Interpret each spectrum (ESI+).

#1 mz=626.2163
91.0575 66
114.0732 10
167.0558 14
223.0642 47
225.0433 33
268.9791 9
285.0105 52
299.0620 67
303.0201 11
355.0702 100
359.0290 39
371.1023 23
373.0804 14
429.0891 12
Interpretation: Reads as siloxane background ion. Elutes at 11.1 min.

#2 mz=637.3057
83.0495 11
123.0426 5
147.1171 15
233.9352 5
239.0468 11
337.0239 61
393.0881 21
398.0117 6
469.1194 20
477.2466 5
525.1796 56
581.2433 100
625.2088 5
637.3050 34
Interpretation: Losses from the precursor: C4H8 to 581.2433. Tentatively CC(C)(C)c1ccc(OP2(=O)OCC3(CO2)COP(=O)(Oc2ccc(C(C)(C)C)cc2C(C)(C)C)OC3)c(C(C)(C)C)c1 (C33H50O8P2, [M+H]+). Class: Organic phosphoric acids and derivatives. Elutes at 11.1 min.
Structure candidates for C33H50O8P2 [M+H]+, most likely first: CC(C)(C)c1ccc(OP2(=O)OCC3(CO2)COP(=O)(Oc2ccc(C(C)(C)C)cc2C(C)(C)C)OC3)c(C(C)(C)C)c1 (0.64); none of these (0.36)

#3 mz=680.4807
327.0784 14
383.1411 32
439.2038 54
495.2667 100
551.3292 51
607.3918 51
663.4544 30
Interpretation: Losses from the precursor: NH3 to 663.4544. Likely Tris(2,4-di-tert-butylphenyl)phosphate, CC(C)(C)c1ccc(OP(=O)(Oc2ccc(C(C)(C)C)cc2C(C)(C)C)Oc2ccc(C(C)(C)C)cc2C(C)(C)C)c(C(C)(C)C)c1 (C42H63O4P, [M+NH4]+). Elutes at 11.1 min.
Structure candidates for C42H63O4P [M+NH4]+, most likely first: Tris(2,4-di-tert-butylphenyl)phosphate, CC(C)(C)c1ccc(OP(=O)(Oc2ccc(C(C)(C)C)cc2C(C)(C)C)Oc2ccc(C(C)(C)C)cc2C(C)(C)C)c(C(C)(C)C)c1 (0.84); none of these (0.16)

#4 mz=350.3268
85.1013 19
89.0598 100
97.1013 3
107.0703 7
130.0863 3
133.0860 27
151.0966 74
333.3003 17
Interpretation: Losses from the precursor: NH3 to 333.3003. [M+NH4]+ of C19H40O4; a weak lead is 2-[2-(2-tridecoxyethoxy)ethoxy]ethanol, CCCCCCCCCCCCCOCCOCCOCCO or something close to it. Class: Organooxygen compounds. Elutes at 11.2 min.
Structure candidates for C19H40O4 [M+NH4]+, most likely first: 2-[2-(2-tridecoxyethoxy)ethoxy]ethanol, CCCCCCCCCCCCCOCCOCCOCCO (0.56); 2-[2-[2-(11-methyldodecoxy)ethoxy]ethoxy]ethanol, CC(C)CCCCCCCCCCOCCOCCOCCO (0.07); none of these (0.37)

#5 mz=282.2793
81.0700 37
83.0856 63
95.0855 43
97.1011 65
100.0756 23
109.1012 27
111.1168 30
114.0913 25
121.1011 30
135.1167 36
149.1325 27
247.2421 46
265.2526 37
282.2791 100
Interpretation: Losses from the precursor: NH3 to 265.2526, H2O + NH3 to 247.2421. Tentatively the lipid FA 18:1 amide (C18H35NO, [M+H]+). Elutes at 11.2 min.

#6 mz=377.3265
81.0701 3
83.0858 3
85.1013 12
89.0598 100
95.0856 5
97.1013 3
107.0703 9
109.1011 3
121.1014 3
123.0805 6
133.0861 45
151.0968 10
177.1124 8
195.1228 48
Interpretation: [M+H]+ of C21H44O5; a weak lead is 2-[2-[2-(2-tridecoxyethoxy)ethoxy]ethoxy]ethanol, CCCCCCCCCCCCCOCCOCCOCCOCCO or something close to it. Elutes at 11.1 min.
Structure candidates for C21H44O5 [M+H]+, most likely first: 2-[2-[2-(2-tridecoxyethoxy)ethoxy]ethoxy]ethanol, CCCCCCCCCCCCCOCCOCCOCCOCCO (0.62); none of these (0.38)

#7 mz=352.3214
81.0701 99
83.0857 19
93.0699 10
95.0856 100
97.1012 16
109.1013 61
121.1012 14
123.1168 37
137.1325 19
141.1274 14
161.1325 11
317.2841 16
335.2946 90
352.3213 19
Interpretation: Losses from the precursor: NH3 to 335.2946, H2O + NH3 to 317.2841. Tentatively the lipid FA 22:3 (C22H38O2, [M+NH4]+). Elutes at 11.0 min.

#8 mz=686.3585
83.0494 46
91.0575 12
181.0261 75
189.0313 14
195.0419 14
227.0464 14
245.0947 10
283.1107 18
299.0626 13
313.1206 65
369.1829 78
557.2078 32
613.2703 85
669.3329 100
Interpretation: Losses from the precursor: NH3 to 669.3329. Likely formula C34H54O9P2 ([M+NH4]+, ion C34H58NO9P2+). Elutes at 11.2 min.

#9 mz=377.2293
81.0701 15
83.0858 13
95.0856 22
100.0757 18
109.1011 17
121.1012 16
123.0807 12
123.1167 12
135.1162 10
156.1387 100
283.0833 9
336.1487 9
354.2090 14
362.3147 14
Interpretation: By mass alone: 156.1387 C9H18NO+, 123.1167 C9H15+, 121.1012 C9H13+, 109.1011 C8H13+, 100.0757 C5H10NO+, 95.0856 C7H11+, 83.0858 C6H11+, 81.0701 C6H9+. Tentative formulas, best first: C17H33N2O7+ (69% of fragment height). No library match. Elutes at 11.2 min.

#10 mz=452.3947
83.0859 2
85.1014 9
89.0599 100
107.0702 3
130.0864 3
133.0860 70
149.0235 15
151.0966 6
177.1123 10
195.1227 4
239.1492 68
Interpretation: Likely CCCCCCCCCCCCCCOCCOCCOCCOCCOCCO or a close isomer (C24H50O6, [M+NH4]+). Elutes at 11.3 min.
Structure candidates for C24H50O6 [M+NH4]+, most likely first: CCCCCCCCCCCCCCOCCOCCOCCOCCOCCO (0.74); none of these (0.26)

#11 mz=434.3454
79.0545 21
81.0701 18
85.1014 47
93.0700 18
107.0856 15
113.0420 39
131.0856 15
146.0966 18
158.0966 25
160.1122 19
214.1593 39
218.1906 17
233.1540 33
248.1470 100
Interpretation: By mass alone: 160.1122 C11H14N+, 158.0966 C11H12N+, 146.0966 C10H12N+, 107.0856 C8H11+, 93.0700 C7H9+, 85.1014 C6H13+, 81.0701 C6H9+, 79.0545 C6H7+. Tentative formulas, best first: C27H48NOS+ (94% of fragment height). Top candidate: [M+H]+ of C27H47NOS. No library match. Elutes at 11.3 min.

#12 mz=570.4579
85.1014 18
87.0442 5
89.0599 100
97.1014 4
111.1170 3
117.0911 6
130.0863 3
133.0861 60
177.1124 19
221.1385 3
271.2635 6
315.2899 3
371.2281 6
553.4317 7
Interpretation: Likely formula C29H60O9 ([M+NH4]+, ion C29H64NO9+). Elutes at 11.1 min.
Structure candidates for C29H60O9 [M+NH4]+, most likely first: CCCCCCCCCCCCCOCCOCCOCCOCCOCCOCCOCCOCCO (0.24); CCCCCCCCCCCCOCCOCCOCCOCCOCCOCCOCCOCCOC (0.04); CC(C)CCCCCCCCCCOCCOCCOCCOCCOCCOCCOCCOCCO (0.03); none of these (0.69)

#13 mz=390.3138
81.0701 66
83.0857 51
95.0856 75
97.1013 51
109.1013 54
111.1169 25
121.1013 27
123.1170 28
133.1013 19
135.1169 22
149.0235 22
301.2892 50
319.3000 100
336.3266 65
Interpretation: By mass alone: 123.1170 C9H15+, 121.1013 C9H13+, 111.1169 C8H15+, 109.1013 C8H13+, 97.1013 C7H13+, 95.0856 C7H11+, 83.0857 C6H11+, 81.0701 C6H9+. No confident formula. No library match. Elutes at 11.1 min.

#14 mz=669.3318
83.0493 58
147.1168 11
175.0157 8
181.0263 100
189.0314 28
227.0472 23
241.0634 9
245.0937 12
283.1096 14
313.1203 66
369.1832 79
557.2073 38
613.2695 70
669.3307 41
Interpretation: Losses from the precursor: C4H8 to 613.2695. Likely formula C34H54O9P2 ([M+H]+, ion C34H55O9P2+). Elutes at 11.2 min.
Structure candidates for C34H54O9P2 [M+H]+, most likely first: COP(=O)(OCC1(CO)COP(=O)(Oc2ccc(C(C)(C)C)cc2C(C)(C)C)OC1)Oc1ccc(C(C)(C)C)cc1C(C)(C)C (in silico) (0.19); none of these (0.81)

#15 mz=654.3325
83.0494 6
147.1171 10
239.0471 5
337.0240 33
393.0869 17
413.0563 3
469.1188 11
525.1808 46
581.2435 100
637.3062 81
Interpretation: Losses from the precursor: NH3 to 637.3062. Tentatively CC(C)(C)c1ccc(OP2(=O)OCC3(CO2)COP(=O)(Oc2ccc(C(C)(C)C)cc2C(C)(C)C)OC3)c(C(C)(C)C)c1 (C33H50O8P2, [M+NH4]+). Class: Organic phosphoric acids and derivatives. Elutes at 11.1 min.
Structure candidates for C33H50O8P2 [M+NH4]+, most likely first: CC(C)(C)c1ccc(OP2(=O)OCC3(CO2)COP(=O)(Oc2ccc(C(C)(C)C)cc2C(C)(C)C)OC3)c(C(C)(C)C)c1 (0.66); none of these (0.34)

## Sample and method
Source given for the study: environmental samples
MS platform: Q Exactive
Extract: solid phase extraction (PPL), methanol
Material: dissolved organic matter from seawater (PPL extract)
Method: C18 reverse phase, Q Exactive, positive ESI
Dataset: Lab ETNP 2017 and 2018
Tags: DOM, marine metabolomes
